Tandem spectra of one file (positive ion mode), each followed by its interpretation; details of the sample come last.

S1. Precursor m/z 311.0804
92.049 (83) [C6H6N+ (*c1ccc(N)cc1)]; 108.044 (375) [C6H6NO+]; 127.049 (35); 141.052 (39); 154.060 (100) [C6H8N3O2+ (*Nc1cc(OC)nc(OC)n1)]; 155.069 (90); 156.011 (381) [C6H6NO2S+ (*S(=O)(=O)c1ccc(N)cc1)]; 156.076 (1000) [C6H10N3O2+ (*Nc1cc(OC)nc(OC)n1)]
157.013 (32); 157.047 (30); 157.078 (73); 173.057 (71); 218.022 (88) [C6H8N3O4S+ (*S(=O)(=O)Nc1cc(OC)nc(OC)n1)]; 230.080 (45); 245.103 (114) [C12H13N4O2+ (H2O2S lost)]; 311.080 (186) [precursor]
Annotation: [M+H]+ of C12H14N4O4S, probably Sulfadimethoxine, COc1cc(NS(=O)(=O)c2ccc(N)cc2)nc(OC)n1. Likely class: Benzene and substituted derivatives. Observed at 260 s.
Structure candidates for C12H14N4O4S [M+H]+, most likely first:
  Sulfadimethoxine, COc1cc(NS(=O)(=O)c2ccc(N)cc2)nc(OC)n1: 79%
  sulphamoprine, COc1cc(OC)nc(NS(=O)(=O)c2ccc(N)cc2)n1: 9%
  Sulfadoxine, COc1ncnc(NS(=O)(=O)c2ccc(N)cc2)c1OC: 5%
  something else: 7%

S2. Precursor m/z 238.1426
94.066 (50) [C6H8N+ (C7H12O3 lost)]; 109.064 (177) [C7H9O+ (C6H11NO2 lost)]; 119.084 (50) [C9H11+ (C4H9NO3 lost)]; 136.112 (326) [C9H14N+ (C4H6O3 lost)]; 137.094 (36); 148.076 (255) [C9H10NO+ (C4H10O2 lost)]; 149.080 (47); 150.127 (43) [C10H16N+ (C3H4O3 lost)]
178.122 (1000) [C11H16NO+ (C2H4O2 lost)]; 179.122 (77); 238.142 (132) [precursor]
Annotation: Likely formula C13H19NO3 ([M+H]+, ion C13H20NO3+). Observed at 324 s.

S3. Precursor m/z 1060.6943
282.279 (33); 300.291 (52) [C18H38NO2+]; 620.603 (23); 638.610 (1000) [C40H80NO4+]; 639.613 (498); 640.615 (110); 641.617 (24)
Annotation: Ion formula probably C52H103NO18P+. Observed at 508 s.
Structure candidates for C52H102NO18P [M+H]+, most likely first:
  MIPC t18:0/22:0, CCCCCCCCCCCCCCCCCCCCC(O)C(=O)NC(COP(=O)(O)OC1C(O)C(O)C(O)C(O)C1OC1OC(CO)C(O)C(O)C1O)C(O)C(O)CCCCCCCCCCCCCC: 22%
  MIPC t20:0/20:0, CCCCCCCCCCCCCCCCCCC(O)C(=O)NC(COP(=O)(O)OC1C(O)C(O)C(O)C(O)C1OC1OC(CO)C(O)C(O)C1O)C(O)C(O)CCCCCCCCCCCCCCCC: 12%
  something else: 66%

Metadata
Mass spectrometer: maXis
Run details: method: C18 UHPLC, positive mode, maXis Impact; run type: blank
Project: GFOP - Food - plate26 fruit/veg mixed
